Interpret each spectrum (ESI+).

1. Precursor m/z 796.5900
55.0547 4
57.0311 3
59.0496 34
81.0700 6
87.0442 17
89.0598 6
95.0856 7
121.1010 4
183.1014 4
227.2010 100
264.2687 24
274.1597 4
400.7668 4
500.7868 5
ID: By mass alone: 95.0856 C7H11+, 89.0598 C4H9O2+, 87.0442 C4H7O2+, 81.0700 C6H9+, 59.0496 C3H7O+. Retention time: 360 s.

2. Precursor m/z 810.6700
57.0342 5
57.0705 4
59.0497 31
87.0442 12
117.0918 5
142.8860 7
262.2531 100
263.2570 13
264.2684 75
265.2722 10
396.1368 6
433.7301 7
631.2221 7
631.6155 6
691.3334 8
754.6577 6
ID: By mass alone: 117.0918 C6H13O2+, 87.0442 C4H7O2+, 59.0497 C3H7O+, 57.0342 C3H5O+. Retention time: 383 s.

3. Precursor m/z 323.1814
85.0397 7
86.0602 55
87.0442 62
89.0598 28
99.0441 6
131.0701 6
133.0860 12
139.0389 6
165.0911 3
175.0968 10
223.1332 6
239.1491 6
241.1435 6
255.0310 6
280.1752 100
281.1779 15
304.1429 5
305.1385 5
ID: Neutral losses: HNCO to 280.1752. By mass alone: 89.0598 C4H9O2+, 87.0442 C4H7O2+, 86.0602 C4H8NO+, 85.0397 C3H5N2O+. Commonly read as 89.0598 (polyethylene glycol unit), though other structures fit. Tentative formulas, best first: C13H27N2O7+, score 0.26. Retention time: 91 s.

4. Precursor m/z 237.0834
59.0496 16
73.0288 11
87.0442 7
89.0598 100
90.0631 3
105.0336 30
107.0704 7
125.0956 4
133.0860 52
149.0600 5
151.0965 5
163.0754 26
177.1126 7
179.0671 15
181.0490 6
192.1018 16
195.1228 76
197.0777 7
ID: By mass alone: 107.0704 C4H11O3+, 89.0598 C4H9O2+, 87.0442 C4H7O2+, 73.0288 C3H5O2+, 59.0496 C3H7O+. Commonly read as 89.0598 (polyethylene glycol unit), though other structures fit. Retention time: 33 s.

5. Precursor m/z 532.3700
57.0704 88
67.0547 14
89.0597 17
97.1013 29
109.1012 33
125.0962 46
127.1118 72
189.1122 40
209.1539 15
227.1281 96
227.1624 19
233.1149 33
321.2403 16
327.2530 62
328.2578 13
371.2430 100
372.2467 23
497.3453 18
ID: By mass alone: 109.1012 C8H13+, 97.1013 C7H13+, 89.0597 C4H9O2+, 67.0547 C5H7+, 57.0704 C4H9+. Commonly read as 89.0597 (polyethylene glycol unit), though other structures fit. Retention time: 314 s.

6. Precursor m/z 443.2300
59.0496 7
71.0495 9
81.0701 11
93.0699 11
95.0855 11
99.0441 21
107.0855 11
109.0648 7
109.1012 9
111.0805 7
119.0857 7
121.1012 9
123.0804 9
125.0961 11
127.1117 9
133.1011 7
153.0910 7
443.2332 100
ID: By mass alone: 133.1011 C10H13+, 121.1012 C9H13+, 119.0857 C9H11+, 109.1012 C8H13+, 107.0855 C8H11+, 95.0855 C7H11+, 93.0699 C7H9+, 81.0701 C6H9+, 71.0495 C4H7O+, 59.0496 C3H7O+. Tentative formulas, best first: C22H35O9+, score 0.15. Retention time: 214 s.

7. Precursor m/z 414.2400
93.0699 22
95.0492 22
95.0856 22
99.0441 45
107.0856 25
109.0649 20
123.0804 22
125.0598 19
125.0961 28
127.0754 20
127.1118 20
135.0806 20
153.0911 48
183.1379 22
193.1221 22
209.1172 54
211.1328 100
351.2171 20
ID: By mass alone: 107.0856 C8H11+, 95.0856 C7H11+, 93.0699 C7H9+. Tentative formulas, best first: C21H37NO5P+, score 0.14. Retention time: 164 s.

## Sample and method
Species: Homo sapiens
Acquired on: Q Exactive
Material: oral cavity swab
Extract: ethanol-water (9:1)
Method: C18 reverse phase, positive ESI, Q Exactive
Time: day 4
